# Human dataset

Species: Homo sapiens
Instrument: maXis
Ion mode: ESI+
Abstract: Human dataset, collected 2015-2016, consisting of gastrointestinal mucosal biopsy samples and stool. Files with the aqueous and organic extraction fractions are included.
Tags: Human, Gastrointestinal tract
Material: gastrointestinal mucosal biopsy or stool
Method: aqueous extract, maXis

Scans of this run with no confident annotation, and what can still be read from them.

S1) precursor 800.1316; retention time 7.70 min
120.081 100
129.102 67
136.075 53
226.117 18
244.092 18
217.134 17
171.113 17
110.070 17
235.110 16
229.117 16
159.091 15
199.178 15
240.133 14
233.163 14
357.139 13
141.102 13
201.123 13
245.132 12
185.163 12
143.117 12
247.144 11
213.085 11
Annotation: Not annotated.

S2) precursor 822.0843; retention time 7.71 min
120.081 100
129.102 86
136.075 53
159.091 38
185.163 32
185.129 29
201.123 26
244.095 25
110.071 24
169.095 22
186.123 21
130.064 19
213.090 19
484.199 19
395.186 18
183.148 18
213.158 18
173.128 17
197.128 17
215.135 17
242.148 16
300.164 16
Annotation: No confident match or formula.

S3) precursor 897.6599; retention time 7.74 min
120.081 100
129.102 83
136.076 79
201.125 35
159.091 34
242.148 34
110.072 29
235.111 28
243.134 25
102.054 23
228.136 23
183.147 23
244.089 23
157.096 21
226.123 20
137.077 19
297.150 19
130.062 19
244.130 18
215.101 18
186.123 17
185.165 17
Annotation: Low-mass fragments fit 102.054 C4H8NO2+.

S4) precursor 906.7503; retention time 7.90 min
120.081 100
129.101 85
136.075 55
159.092 46
201.121 37
110.071 33
130.064 25
240.133 25
200.137 23
132.081 22
228.134 22
173.128 21
498.284 21 C29H40NO6+
199.069 20
170.061 19 C11H8NO+
359.163 19 C24H23O3+
217.083 18
233.127 18
267.108 17
147.076 16
258.109 16
212.141 16
Annotation: Ion formula probably C58H100NO6+. Estimated probability 0.54.

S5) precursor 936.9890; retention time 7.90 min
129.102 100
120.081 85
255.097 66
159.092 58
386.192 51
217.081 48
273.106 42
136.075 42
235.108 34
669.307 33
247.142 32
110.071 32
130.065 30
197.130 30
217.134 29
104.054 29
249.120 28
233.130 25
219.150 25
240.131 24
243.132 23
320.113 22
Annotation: Low-mass fragments fit 130.065 C9H8N+. Commonly read as 130.065 (indole methylene), though other structures fit.

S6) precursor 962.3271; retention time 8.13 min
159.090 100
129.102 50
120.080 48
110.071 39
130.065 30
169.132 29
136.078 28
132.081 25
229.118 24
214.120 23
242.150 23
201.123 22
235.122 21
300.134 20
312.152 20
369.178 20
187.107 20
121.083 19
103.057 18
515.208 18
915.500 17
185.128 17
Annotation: Low-mass fragments fit 132.081 C9H10N+, 130.065 C9H8N+. Commonly read as 130.065 (indole methylene), though other structures fit.

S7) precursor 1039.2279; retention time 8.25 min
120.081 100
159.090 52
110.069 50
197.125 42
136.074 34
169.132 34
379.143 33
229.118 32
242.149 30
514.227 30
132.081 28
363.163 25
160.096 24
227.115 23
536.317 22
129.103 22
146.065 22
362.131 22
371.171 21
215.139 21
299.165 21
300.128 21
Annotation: Low-mass fragments fit 132.081 C9H10N+.

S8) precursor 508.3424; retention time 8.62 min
184.074 100
508.341 19 C25H51NO7P+ precursor
104.108 19 C5H14NO+
185.079 11
166.063 9 C5H13NO3P+
125.004 5
490.325 5 C25H49NO6P+ loss of H2O
173.018 5
325.281 5
175.086 5
258.114 4
280.147 4
244.847 4
143.994 3
126.005 3
152.064 3
262.959 3
341.114 3
170.028 3
449.208 3
155.082 3
338.271 3
Annotation: Ion formula probably C25H51NO7P+. Class: Glycerophospholipids. Estimated probability 0.56.

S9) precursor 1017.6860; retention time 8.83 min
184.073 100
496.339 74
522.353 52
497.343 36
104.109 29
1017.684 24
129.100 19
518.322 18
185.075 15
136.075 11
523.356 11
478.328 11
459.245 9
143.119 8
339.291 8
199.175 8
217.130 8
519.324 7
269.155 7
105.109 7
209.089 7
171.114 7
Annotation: Low-mass fragments fit 143.119 C7H15N2O+.

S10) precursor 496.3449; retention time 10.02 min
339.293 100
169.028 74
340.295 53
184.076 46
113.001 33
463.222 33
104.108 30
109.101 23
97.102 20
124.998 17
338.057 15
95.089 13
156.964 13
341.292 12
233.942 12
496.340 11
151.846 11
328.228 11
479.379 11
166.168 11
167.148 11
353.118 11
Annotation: Low-mass fragments fit 104.108 C5H14NO+, 97.102 C7H13+. Commonly read as 104.108 (choline), though other structures fit.

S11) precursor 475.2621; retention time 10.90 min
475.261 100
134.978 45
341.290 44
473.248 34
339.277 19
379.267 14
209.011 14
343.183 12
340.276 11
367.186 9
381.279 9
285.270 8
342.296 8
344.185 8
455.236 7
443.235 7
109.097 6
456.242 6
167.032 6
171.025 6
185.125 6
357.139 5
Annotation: Losses from the precursor: CH4O to 443.235.

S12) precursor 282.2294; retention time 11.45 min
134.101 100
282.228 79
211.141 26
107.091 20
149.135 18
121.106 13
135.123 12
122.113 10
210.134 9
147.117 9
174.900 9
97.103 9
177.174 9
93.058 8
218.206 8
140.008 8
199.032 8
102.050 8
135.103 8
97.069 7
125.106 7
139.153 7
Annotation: Unassigned.

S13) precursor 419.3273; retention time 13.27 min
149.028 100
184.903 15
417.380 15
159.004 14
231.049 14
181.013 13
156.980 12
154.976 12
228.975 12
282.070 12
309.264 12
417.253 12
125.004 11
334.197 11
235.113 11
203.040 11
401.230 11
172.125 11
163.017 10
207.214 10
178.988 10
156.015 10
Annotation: Ion formula probably C28H44NaO+. This ion alone may not settle the call. Some main peaks are unassigned, so the spectrum may be mixed.

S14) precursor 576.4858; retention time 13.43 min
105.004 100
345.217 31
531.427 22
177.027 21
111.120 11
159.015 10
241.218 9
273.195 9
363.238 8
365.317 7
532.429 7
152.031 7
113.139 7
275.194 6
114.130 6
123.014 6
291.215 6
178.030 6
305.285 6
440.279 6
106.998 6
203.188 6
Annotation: Losses from the precursor: C2H7N to 531.427.

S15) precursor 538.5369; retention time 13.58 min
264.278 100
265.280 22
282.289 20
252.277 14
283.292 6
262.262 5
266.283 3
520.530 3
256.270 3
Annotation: Ion formula probably C34H69N2O2+. The selected precursor is its M+1 isotope peak.

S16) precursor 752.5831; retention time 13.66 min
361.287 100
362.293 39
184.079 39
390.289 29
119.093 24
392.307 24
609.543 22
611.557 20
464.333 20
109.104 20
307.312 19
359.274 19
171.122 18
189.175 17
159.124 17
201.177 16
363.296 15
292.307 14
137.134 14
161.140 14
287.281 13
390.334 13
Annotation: Low-mass fragments fit 161.140 C6H17N4O+.
